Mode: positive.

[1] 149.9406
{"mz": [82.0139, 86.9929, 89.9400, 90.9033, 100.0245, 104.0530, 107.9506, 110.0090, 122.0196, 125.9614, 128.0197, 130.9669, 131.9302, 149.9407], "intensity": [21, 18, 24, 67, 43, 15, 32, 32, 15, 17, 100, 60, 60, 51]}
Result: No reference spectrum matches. No confident formula. Neutral losses: H2O to 131.9302. Elutes at 21 s.

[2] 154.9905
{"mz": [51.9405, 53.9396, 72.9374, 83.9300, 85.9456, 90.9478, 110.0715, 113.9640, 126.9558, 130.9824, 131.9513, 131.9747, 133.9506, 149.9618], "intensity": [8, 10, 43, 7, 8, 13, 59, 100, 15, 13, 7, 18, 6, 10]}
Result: Likely inorganic or metal-containing ion. Elutes at 23 s.

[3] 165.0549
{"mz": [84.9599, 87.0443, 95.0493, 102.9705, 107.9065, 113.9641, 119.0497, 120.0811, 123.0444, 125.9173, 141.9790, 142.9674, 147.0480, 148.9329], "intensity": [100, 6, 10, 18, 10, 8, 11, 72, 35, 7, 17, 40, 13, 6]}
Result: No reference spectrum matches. No confident formula. Neutral losses: C2H2O to 123.0444, CH2O2 to 119.0497. Elutes at 22 s.

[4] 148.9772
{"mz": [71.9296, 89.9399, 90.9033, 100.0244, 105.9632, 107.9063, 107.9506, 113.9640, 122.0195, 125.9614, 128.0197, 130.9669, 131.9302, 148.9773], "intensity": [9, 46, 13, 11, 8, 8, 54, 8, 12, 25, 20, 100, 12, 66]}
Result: Likely inorganic or metal-containing ion. Elutes at 23 s.

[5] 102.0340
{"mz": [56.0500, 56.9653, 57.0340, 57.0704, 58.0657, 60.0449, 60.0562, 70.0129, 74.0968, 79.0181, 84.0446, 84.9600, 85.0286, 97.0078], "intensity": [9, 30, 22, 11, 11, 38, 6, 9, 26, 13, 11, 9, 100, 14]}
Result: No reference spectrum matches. No confident formula. Elutes at 24 s.

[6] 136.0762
{"mz": [55.9349, 72.9375, 76.9282, 88.9685, 90.9478, 91.0543, 95.0857, 110.0601, 114.9716, 117.9599, 118.0654, 119.0494, 128.9511, 136.0761], "intensity": [42, 8, 10, 10, 11, 100, 8, 6, 9, 7, 6, 57, 69, 81], "annotation": ["", "", "", "", "", "C7H7+ (CH3NO lost)", "", "C6H8NO+ (C2H2 lost)", "", "", "C8H8N+ (H2O lost)", "C8H7O+ (NH3 lost)", "", "C8H10NO+ (precursor)"]}
Result: The ion is C8H10NO+. This scan alone may not settle the call. Elutes at 21 s.

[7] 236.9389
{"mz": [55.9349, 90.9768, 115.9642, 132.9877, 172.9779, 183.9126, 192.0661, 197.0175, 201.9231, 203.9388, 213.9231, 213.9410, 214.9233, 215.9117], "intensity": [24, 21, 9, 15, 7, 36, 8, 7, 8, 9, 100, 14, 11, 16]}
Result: Likely inorganic or metal-containing ion. Elutes at 26 s.

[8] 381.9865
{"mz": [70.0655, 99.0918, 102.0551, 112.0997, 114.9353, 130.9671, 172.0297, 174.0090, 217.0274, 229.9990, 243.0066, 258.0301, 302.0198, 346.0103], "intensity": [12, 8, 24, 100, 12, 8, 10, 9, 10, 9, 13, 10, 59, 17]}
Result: Reads as iron adduct ion (FeC13H12NO9+). Elutes at 20 s.

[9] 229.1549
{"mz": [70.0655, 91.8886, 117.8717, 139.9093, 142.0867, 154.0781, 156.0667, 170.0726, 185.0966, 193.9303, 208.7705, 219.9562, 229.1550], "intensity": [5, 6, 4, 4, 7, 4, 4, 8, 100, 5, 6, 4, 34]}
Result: Ion formula probably C11H21N2O3+. This scan alone may not settle the call. Much of the strong signal is not assigned to this ion. Elutes at 20 s.

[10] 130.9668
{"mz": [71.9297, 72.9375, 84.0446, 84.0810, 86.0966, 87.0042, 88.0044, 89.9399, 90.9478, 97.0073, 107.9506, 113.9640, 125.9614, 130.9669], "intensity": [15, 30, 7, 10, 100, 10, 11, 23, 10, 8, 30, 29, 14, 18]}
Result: Reads as iron adduct ion (FeC2H5NO2+). Elutes at 25 s.

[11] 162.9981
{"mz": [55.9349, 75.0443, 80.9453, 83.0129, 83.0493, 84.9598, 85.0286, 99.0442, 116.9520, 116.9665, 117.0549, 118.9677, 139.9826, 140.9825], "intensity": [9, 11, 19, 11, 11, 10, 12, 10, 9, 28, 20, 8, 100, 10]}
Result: Likely inorganic or metal-containing ion. This scan alone may not settle the call. Elutes at 26 s.

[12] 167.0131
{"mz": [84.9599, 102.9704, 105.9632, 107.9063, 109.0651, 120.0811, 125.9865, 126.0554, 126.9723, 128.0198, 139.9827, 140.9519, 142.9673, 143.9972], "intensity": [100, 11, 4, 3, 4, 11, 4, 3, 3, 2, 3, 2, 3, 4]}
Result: Likely inorganic or metal-containing ion. Elutes at 23 s.

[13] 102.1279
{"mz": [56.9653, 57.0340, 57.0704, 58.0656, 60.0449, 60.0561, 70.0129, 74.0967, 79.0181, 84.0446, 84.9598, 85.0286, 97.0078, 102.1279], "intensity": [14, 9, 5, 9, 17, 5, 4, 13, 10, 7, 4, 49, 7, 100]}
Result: Ion C6H16N+, likely [M+H]+ of C6H15N; structure open. Elutes at 24 s.

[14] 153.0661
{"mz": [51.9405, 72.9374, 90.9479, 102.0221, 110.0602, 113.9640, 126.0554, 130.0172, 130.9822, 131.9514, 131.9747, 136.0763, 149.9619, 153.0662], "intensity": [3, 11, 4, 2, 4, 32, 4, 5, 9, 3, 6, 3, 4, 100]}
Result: The ion is C7H9N2O2+. Elutes at 24 s.

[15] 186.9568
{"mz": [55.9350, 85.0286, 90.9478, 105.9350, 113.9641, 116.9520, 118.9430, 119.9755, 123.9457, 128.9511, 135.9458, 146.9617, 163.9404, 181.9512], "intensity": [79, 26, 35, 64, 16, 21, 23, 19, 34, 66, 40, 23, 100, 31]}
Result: Likely inorganic or metal-containing ion. Elutes at 23 s.

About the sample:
Organism or sample type: Homo sapiens
Mass spectrometer: Q Exactive
Study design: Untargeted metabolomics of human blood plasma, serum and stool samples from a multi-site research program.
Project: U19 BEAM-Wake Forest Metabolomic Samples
